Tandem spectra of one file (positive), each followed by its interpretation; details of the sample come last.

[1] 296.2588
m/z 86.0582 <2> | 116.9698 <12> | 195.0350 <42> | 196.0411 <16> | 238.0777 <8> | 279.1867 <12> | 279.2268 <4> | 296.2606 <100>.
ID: Tentative composition C18H34NO2+. A better scan would help confirm this. It comes off at 89 s.

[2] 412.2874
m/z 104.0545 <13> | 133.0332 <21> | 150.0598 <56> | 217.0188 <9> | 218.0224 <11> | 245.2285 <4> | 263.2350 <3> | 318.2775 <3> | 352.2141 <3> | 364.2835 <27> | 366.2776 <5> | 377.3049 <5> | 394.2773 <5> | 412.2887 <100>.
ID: The ion is C23H42NO3S+. A better scan would help confirm this. It comes off at 72 s.

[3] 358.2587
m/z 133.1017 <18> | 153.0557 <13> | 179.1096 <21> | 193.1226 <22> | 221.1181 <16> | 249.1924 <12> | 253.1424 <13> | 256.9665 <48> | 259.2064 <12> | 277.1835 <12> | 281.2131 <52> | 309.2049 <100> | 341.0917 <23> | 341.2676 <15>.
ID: Tentative composition C19H36NO5+. (p = 0.54). It comes off at 82 s.
Assigned peaks: 133.1017 = C10H13+ | 153.0557 = C8H9O3+ | 193.1226 = C12H17O2+ | 259.2064 = C18H27O+ | 281.2131 = C17H29O3+ | 309.2049 = C18H29O4+

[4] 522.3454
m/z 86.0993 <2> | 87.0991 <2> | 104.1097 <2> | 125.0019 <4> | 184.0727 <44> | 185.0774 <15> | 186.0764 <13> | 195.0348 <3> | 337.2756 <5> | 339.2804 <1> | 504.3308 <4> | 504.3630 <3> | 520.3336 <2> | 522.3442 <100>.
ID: Tentatively the lipid LPC 18:2 (C26H50NO7P, [M+H]+). What was isolated is the M+2 isotope of that ion. (p = 0.69). It comes off at 75 s.

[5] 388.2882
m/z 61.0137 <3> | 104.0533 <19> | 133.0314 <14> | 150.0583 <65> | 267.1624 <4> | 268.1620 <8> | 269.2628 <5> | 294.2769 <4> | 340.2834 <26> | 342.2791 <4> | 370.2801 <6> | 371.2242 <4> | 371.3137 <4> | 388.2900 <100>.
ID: [M+H]+ of C21H41NO3S; a weak lead is Met-C16:0, CCCCCCCCCCCCCCCC(=O)NC(CCSC)C(=O)O or something close to it. Likely class: Carboxylic acids and derivatives. A better scan would help confirm this. (p = 0.52). It comes off at 90 s.
Structure candidates for C21H41NO3S [M+H]+, most likely first: Met-C16:0, CCCCCCCCCCCCCCCC(=O)NC(CCSC)C(=O)O (0.52) | none of these (0.48)
Assigned peaks: 104.0533 = C4H10NS+ | 133.0314 = C5H9O2S+ | 150.0583 = C5H12NO2S+ | 340.2834 = C20H38NO3+ | 370.2801 = C21H40NO2S+ | 388.2900 = precursor

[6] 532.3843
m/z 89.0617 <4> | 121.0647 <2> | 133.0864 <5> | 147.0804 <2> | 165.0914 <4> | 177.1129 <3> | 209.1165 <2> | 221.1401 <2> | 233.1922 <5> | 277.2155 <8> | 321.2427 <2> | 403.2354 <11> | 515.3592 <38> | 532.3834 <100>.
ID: Likely CC(C)(C)CC(C)(C)c1ccc(OCCOCCOCCOCCOCCOCCOCCO)cc1 (C28H50O8, [M+NH4]+). Likely class: Benzene and substituted derivatives. (p = 0.73). It comes off at 70 s.
Structure candidates for C28H50O8 [M+NH4]+, most likely first: CC(C)(C)CC(C)(C)c1ccc(OCCOCCOCCOCCOCCOCCOCCO)cc1 (0.73) | CCCCCC(C)(C)c1ccc(OCCOCCOCCOCCOCCOCCOCCO)cc1 (0.03) | none of these (0.24)
Assigned peaks: 121.0647 = C8H9O+ | 147.0804 = C10H11O+ | 165.0914 = C10H13O2+ | 209.1165 = C12H17O3+ | 277.2155 = C18H29O2+ from *CCOCCOc1ccc(C(C)(C)CC(C)(C)C)cc1 | 403.2354 = C20H35O8+ from *c1ccc(OCCOCCOCCOCCOCCOCCOCCO)cc1 | 515.3592 = C28H51O8+ | 532.3834 = precursor

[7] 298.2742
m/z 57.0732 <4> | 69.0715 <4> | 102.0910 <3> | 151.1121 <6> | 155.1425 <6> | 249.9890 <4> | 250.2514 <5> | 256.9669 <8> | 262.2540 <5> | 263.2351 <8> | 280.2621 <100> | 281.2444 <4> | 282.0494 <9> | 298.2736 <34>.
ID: Tentative composition C18H36NO2+. This ion alone may not settle the call. It comes off at 81 s.

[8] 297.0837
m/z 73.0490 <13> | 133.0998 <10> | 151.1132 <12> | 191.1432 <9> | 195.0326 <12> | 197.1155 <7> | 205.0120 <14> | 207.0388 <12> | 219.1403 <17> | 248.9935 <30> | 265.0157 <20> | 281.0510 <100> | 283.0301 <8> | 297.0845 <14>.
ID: Likely siloxane background ion. A better scan would help confirm this. (p = 0.90). It comes off at 81 s.

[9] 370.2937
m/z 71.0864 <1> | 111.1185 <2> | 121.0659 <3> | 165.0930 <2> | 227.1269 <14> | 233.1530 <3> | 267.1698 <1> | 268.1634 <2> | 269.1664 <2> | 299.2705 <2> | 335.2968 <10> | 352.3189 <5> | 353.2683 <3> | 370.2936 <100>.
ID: Tentative composition C21H40NO4+. A better scan would help confirm this. It comes off at 92 s.

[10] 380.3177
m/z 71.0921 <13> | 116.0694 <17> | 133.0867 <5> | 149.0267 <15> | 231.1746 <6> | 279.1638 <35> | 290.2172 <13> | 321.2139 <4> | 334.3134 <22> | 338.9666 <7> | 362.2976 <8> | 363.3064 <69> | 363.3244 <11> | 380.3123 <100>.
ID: Losses from the precursor: CH2O2 to 334.3134. By mass alone: 133.0867 C6H13O3+. No formula scored well. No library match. It comes off at 82 s.

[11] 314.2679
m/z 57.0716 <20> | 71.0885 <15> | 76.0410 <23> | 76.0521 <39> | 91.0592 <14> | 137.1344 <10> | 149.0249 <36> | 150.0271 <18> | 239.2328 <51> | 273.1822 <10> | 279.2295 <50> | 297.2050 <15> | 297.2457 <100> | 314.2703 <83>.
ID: Tentative composition C18H36NO3+. It comes off at 71 s.

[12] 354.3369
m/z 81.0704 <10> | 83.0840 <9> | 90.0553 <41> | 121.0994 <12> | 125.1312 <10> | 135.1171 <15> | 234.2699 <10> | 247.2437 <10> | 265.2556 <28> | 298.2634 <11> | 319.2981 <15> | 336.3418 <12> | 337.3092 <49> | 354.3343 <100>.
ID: By mass alone: 135.1171 C10H15+, 90.0553 C3H8NO2+, 81.0704 C6H9+. No formula scored well. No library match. It comes off at 84 s.

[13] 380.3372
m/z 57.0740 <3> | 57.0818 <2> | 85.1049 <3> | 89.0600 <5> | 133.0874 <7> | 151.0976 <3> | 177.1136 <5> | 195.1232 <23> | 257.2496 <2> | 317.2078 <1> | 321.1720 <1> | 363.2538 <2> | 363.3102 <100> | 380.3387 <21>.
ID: Likely 3,6,9,12-Tetraoxatetracosan-1-ol, CCCCCCCCCCCCOCCOCCOCCOCCO or a close isomer (C20H42O5, [M+NH4]+). Likely class: Organooxygen compounds. (p = 0.74). It comes off at 92 s.
Structure candidates for C20H42O5 [M+NH4]+, most likely first: 3,6,9,12-Tetraoxatetracosan-1-ol, CCCCCCCCCCCCOCCOCCOCCOCCO (0.74) | 2-[2-[2-[2-(9-methylundecoxy)ethoxy]ethoxy]ethoxy]ethanol, CCC(C)CCCCCCCCOCCOCCOCCOCCO (0.03) | 2-[2-[2-[2-(10-methylundecoxy)ethoxy]ethoxy]ethoxy]ethanol, CC(C)CCCCCCCCCOCCOCCOCCOCCO (0.03) | none of these (0.20)
Assigned peaks: 195.1232 = C8H19O5+ | 363.3102 = C20H43O5+ | 380.3387 = precursor

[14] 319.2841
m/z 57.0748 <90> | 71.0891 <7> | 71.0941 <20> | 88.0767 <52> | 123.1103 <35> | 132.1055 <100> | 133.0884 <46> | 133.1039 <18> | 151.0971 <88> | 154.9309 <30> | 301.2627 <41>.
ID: Tentative composition C18H39O4+. A better scan would help confirm this. It comes off at 91 s.

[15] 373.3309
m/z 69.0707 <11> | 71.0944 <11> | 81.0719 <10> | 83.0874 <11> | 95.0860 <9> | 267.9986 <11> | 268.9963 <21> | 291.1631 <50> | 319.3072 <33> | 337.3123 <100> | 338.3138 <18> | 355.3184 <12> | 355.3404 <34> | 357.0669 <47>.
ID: Ion C22H45O4+, likely [M+H]+ of C22H44O4; structure open. Much of the strong signal is not assigned to this ion. It comes off at 77 s.

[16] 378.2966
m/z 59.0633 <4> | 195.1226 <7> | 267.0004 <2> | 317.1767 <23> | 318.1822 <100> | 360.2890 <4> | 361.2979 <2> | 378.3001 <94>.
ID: The ion is C21H41NNaO3+. This ion alone may not settle the call. Much of the strong signal is not assigned to this ion. It comes off at 92 s.

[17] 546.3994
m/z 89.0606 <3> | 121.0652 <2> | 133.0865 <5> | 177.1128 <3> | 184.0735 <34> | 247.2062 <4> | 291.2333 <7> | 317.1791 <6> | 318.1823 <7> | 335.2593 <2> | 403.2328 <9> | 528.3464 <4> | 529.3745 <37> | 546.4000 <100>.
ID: Losses from the precursor: NH3 to 529.3745. By mass alone: 133.0865 C6H13O3+, 89.0606 C4H9O2+. No formula scored well. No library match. It comes off at 88 s.

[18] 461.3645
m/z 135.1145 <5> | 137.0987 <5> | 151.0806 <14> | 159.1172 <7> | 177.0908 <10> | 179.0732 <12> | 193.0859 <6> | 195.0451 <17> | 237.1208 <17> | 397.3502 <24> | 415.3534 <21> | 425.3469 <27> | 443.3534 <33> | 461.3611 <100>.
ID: Losses from the precursor: 2 H2O to 425.3469, CH2O2 + H2O to 397.3502. By mass alone: 159.1172 C12H15+. No formula scored well. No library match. It comes off at 75 s.

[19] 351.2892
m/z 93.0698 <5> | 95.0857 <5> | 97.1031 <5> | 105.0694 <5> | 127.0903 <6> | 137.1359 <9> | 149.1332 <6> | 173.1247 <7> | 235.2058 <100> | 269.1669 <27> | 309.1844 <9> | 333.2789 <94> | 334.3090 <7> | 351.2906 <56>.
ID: The ion is C22H39O3+. A better scan would help confirm this. (p = 0.94). It comes off at 92 s.
Assigned peaks: 93.0698 = C7H9+ | 95.0857 = C7H11+ | 105.0694 = C8H9+ | 149.1332 = C11H17+ | 235.2058 = C16H27O+ | 333.2789 = C22H37O2+ | 351.2906 = precursor

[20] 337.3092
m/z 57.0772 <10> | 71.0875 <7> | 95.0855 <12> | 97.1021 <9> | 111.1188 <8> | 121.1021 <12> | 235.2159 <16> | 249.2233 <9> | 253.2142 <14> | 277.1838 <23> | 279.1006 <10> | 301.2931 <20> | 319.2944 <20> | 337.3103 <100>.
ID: Tentative composition C22H41O2+. It comes off at 76 s.

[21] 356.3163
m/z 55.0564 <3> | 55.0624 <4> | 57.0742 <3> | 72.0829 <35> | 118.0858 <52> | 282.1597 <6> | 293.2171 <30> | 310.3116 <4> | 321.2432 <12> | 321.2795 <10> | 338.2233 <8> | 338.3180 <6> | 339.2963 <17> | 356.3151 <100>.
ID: [M+H]+ of C21H41NO3; a weak lead is 2-(hexadecanoylamino)pentanoic acid, CCCCCCCCCCCCCCCC(=O)NC(CCC)C(=O)O or something close to it. It comes off at 92 s.

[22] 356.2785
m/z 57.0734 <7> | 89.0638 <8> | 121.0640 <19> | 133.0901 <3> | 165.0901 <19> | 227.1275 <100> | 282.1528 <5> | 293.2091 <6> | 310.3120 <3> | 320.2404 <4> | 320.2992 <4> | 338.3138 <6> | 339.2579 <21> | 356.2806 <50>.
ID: Likely CC(C)(C)CC(C)(C)c1ccc(OCCOCCOCCO)cc1 (C20H34O4, [M+NH4]+). A better scan would help confirm this. (p = 0.71). It comes off at 76 s.
Structure candidates for C20H34O4 [M+NH4]+, most likely first: CC(C)(C)CC(C)(C)c1ccc(OCCOCCOCCO)cc1 (0.71) | none of these (0.29)
Assigned peaks: 227.1275 = C12H19O4+ from *c1ccc(OCCOCCOCCO)cc1 | 356.2806 = precursor

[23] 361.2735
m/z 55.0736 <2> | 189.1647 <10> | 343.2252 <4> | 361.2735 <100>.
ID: The ion is C23H37O3+. (p = 0.92). It comes off at 77 s.
Assigned peaks: 189.1647 = C14H21+ | 361.2735 = precursor

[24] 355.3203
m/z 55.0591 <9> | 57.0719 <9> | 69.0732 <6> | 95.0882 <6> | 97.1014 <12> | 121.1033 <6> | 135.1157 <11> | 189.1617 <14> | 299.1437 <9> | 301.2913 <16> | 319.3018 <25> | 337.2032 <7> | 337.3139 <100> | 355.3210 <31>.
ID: The ion is C22H43O3+. This ion alone may not settle the call. It comes off at 76 s.

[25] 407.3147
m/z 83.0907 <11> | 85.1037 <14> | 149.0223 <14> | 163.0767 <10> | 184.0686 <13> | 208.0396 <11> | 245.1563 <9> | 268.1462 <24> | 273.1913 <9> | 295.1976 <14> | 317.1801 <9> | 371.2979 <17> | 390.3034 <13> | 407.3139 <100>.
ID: No formula scored well. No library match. It comes off at 92 s.

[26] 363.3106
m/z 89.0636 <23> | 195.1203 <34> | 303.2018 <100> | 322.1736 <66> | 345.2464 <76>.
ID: Tentative composition C20H43O5+. A better scan would help confirm this. It comes off at 89 s.

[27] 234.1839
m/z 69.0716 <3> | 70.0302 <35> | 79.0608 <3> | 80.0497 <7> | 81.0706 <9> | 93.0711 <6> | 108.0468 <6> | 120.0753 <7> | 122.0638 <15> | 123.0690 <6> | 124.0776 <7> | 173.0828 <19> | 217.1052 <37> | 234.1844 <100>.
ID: Tentative composition C15H24NO+. A better scan would help confirm this. It comes off at 74 s.

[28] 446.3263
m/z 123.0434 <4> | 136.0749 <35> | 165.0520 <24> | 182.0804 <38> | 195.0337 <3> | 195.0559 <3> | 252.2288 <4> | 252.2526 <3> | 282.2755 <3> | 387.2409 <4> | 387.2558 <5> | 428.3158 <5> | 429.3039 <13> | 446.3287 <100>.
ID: The ion is C27H44NO4+. A better scan would help confirm this. It comes off at 75 s.

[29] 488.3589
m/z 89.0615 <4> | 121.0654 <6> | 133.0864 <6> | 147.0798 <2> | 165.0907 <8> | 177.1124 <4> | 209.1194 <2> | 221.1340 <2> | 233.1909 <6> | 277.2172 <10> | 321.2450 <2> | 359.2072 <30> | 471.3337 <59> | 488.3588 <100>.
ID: Likely CC(C)(C)CC(C)(C)c1ccc(OCCOCCOCCOCCOCCOCCO)cc1 (C26H46O7, [M+NH4]+). Likely class: Benzene and substituted derivatives. (p = 0.78). It comes off at 72 s.
Structure candidates for C26H46O7 [M+NH4]+, most likely first: CC(C)(C)CC(C)(C)c1ccc(OCCOCCOCCOCCOCCOCCO)cc1 (0.78) | none of these (0.22)
Assigned peaks: 121.0654 = C8H9O+ | 165.0907 = C10H13O2+ | 233.1909 = C16H25O+ from *CCOc1ccc(C(C)(C)CC(C)(C)C)cc1 | 359.2072 = C18H31O7+ from *c1ccc(OCCOCCOCCOCCOCCOCCO)cc1 | 471.3337 = C26H47O7+ | 488.3588 = precursor

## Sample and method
Sample origin: Rattus norvegicus
Study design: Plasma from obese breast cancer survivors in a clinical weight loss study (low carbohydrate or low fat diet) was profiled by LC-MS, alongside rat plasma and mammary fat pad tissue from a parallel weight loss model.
Method: QTOF positive mode
Material: mammary gland fat pad
Study: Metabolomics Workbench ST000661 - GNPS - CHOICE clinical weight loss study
